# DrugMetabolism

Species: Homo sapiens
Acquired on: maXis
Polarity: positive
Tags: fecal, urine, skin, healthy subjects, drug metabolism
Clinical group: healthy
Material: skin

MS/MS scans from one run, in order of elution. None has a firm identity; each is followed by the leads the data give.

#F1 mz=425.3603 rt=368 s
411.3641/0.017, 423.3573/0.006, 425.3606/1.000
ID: Ion formula probably C24H50NaO4+. Another ion of the same compound would help confirm this.

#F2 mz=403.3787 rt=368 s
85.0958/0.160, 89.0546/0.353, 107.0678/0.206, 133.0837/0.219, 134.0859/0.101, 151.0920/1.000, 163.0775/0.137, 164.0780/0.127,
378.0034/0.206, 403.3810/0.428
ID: Likely formula C24H50O4 ([M+H]+, ion C24H51O4+). Some main peaks are unassigned, so the spectrum may be mixed.

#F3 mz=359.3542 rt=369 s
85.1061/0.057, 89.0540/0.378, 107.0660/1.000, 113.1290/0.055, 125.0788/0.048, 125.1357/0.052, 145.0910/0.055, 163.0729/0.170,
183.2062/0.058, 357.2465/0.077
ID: Ion formula probably C22H47O3+. A better scan would help confirm this. Some main peaks are unassigned, so the spectrum may be mixed.

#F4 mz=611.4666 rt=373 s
205.1922/0.045 <C15H25+>, 405.3508/0.027, 423.3619/1.000 <C30H47O+ (loss of C9H16O4)>, 424.3670/0.327, 425.3748/0.104 <C30H49O+ (loss of C9H14O4)>, 609.4628/0.027, 611.4630/0.031 <C39H63O5+ precursor>
ID: Likely formula C39H62O5 ([M+H]+, ion C39H63O5+). Confidence 0.89.

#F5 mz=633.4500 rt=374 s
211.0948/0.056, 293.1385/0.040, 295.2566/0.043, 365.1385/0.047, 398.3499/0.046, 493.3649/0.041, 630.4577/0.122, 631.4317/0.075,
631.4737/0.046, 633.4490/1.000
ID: Ion formula probably C39H62NaO5+. Another ion of the same compound would help confirm this.

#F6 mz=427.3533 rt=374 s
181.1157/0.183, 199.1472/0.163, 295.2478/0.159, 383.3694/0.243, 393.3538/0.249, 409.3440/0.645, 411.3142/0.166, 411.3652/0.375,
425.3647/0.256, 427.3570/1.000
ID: Composition C29H47O2+; not identified further. A better scan would help confirm this.

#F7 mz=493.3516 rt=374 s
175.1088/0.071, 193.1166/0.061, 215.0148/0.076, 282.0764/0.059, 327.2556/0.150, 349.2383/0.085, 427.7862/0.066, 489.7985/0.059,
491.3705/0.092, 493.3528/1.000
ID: Composition C27H50NaO6+; not identified further. A better scan would help confirm this.

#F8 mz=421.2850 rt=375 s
149.0229/0.038, 251.0809/0.230 <C15H11N2O2+ (loss of C12H26)>, 308.1521/0.069, 309.1598/0.073 <C19H21N2O2+ (loss of C8H16)>, 321.1607/0.094 <C20H21N2O2+ (loss of C7H16)>, 322.1689/0.035, 350.2012/0.205, 351.2026/0.033,
419.3354/0.025, 421.2857/1.000 <C27H37N2O2+ precursor>
ID: Likely formula C27H36N2O2 ([M+H]+, ion C27H37N2O2+). A better scan would help confirm this. Confidence 0.93.
Possible structures for C27H36N2O2 [M+H]+ (probability): 1-(2-ethylhexylamino)-4-(pentylamino)anthracene-9,10-dione, CCCCCNc1ccc(NCC(CC)CCCC)c2c1C(=O)c1ccccc1C2=O (0.09); CCCCCCCCNc1ccc(NCCCCC)c2c1C(=O)c1ccccc1C2=O (in silico) (0.08); CCCCC(CC)CNc1ccc(NCCC(C)C)c2c1C(=O)c1ccccc1C2=O (0.08); none of these (0.75)
